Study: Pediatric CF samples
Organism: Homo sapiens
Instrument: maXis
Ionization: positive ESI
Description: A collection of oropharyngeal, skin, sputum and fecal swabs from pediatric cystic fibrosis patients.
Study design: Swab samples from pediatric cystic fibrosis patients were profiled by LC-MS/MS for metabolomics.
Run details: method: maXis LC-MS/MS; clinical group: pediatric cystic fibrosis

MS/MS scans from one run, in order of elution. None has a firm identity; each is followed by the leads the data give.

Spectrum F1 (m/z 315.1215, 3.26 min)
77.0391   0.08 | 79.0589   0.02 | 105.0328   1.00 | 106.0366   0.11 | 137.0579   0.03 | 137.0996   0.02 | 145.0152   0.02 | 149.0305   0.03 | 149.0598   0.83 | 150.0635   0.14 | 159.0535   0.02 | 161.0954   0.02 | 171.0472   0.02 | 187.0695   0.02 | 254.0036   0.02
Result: Tentatively Diethylene glycol dibenzoate, O=C(OCCOCCOC(=O)c1ccccc1)c1ccccc1 or a related isomer (C18H18O5, [M+H]+). A better scan would help confirm this. Estimated probability 0.69.
Chance of each structure for C18H18O5 [M+H]+: Diethylene glycol dibenzoate, O=C(OCCOCCOC(=O)c1ccccc1)c1ccccc1 (39%); 2-[2-(2-benzoyloxyethoxy)ethyl]benzoic acid, O=C(OCCOCCc1ccccc1C(=O)O)c1ccccc1 (6%); not listed (55%)
Peak formulas, by exact mass: 77.0391 C6H5+; 105.0328 C7H5O+; 149.0598 C9H9O2+

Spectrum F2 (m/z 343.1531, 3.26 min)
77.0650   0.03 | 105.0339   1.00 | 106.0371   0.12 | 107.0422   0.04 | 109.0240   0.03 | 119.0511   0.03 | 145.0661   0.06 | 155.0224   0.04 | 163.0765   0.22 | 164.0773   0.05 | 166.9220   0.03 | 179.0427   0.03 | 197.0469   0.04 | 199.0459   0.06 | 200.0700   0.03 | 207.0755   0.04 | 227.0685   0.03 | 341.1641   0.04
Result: Tentatively Di(propylene glycol) dibenzoate, CC(COCC(C)OC(=O)c1ccccc1)OC(=O)c1ccccc1 or a related isomer (C20H22O5, [M+H]+). Estimated probability 0.58.
Chance of each structure for C20H22O5 [M+H]+: Di(propylene glycol) dibenzoate, CC(COCC(C)OC(=O)c1ccccc1)OC(=O)c1ccccc1 (21%); 2-(2-benzoyloxypropoxy)propyl benzoate, CC(COC(=O)c1ccccc1)OCC(C)OC(=O)c1ccccc1 (5%); 3-(2-benzoyloxypropoxy)propyl benzoate, CC(COCCCOC(=O)c1ccccc1)OC(=O)c1ccccc1 (3%); not listed (71%)
Peak formulas, by exact mass: 105.0339 C7H5O+

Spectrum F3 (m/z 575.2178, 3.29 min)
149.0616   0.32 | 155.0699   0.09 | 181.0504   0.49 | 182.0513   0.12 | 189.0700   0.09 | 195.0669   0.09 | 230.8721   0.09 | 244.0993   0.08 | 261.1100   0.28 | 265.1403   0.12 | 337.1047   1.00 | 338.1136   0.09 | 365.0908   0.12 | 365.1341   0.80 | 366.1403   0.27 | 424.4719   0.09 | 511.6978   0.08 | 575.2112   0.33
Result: Small ions: 155.0699 C8H11O3+.

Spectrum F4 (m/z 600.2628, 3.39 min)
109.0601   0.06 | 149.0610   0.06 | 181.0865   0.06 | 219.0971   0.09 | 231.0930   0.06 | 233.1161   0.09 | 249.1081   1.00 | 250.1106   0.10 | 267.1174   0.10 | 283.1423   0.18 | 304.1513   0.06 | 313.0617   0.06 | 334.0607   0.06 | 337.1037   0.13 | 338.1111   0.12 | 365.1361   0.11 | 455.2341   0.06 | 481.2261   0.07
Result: Composition C28H42NO13+; not identified further. Some main peaks are unassigned, so the spectrum may be mixed.

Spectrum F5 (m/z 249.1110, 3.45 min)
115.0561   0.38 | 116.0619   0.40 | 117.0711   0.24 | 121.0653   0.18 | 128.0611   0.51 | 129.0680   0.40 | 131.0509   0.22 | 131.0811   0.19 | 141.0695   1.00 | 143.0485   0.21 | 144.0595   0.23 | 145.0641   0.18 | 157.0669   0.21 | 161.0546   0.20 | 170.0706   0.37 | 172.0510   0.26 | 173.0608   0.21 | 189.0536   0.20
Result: Best ion formula, uncertain: C14H17O4+. A better scan would help confirm this. Some main peaks are unassigned, so the spectrum may be mixed.

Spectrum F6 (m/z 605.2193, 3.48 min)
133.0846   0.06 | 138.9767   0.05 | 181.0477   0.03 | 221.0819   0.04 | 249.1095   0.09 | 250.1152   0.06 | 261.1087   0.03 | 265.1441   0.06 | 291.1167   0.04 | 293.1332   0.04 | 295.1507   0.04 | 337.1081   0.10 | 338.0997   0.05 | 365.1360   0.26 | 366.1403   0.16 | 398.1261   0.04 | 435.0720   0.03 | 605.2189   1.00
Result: Tentatively Lyoniresinol 9'-glucoside, COc1cc(C2c3c(cc(OC)c(O)c3OC)CC(CO)C2COC2OC(CO)C(O)C(O)C2O)cc(OC)c1O or a related isomer (C28H38O13, [M+Na]+). A better scan would help confirm this. Estimated probability 0.57.
Chance of each structure for C28H38O13 [M+Na]+: Lyoniresinol 9'-glucoside, COc1cc(C2c3c(cc(OC)c(O)c3OC)CC(CO)C2COC2OC(CO)C(O)C(O)C2O)cc(OC)c1O (57%); not listed (43%)
Peak formulas, by exact mass: 133.0846 C6H13O3+; 249.1095 C12H18NaO4+; 261.1087 C13H18NaO4+; 265.1441 C15H21O4+; 291.1167 C23H15+; 295.1507 C14H24NaO5+; 337.1081 C11H22NaO10+; 338.0997 C16H18O8+•; 365.1360 C20H22NaO5+; 605.2189 precursor

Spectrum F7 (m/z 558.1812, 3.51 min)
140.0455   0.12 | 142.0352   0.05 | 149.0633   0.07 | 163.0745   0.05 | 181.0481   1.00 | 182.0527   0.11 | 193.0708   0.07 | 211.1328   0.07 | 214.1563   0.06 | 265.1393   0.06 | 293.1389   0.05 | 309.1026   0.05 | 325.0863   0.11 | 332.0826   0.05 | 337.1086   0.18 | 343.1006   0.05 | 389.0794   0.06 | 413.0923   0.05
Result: No confident match or formula.

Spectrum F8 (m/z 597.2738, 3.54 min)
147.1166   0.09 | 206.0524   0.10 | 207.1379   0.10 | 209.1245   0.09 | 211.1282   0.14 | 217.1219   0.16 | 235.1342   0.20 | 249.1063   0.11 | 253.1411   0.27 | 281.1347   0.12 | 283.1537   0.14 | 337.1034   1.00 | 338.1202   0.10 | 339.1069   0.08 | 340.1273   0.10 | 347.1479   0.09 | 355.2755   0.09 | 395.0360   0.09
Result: Composition C26H45O15+; not identified further. A better scan would help confirm this. Some main peaks are unassigned, so the spectrum may be mixed.
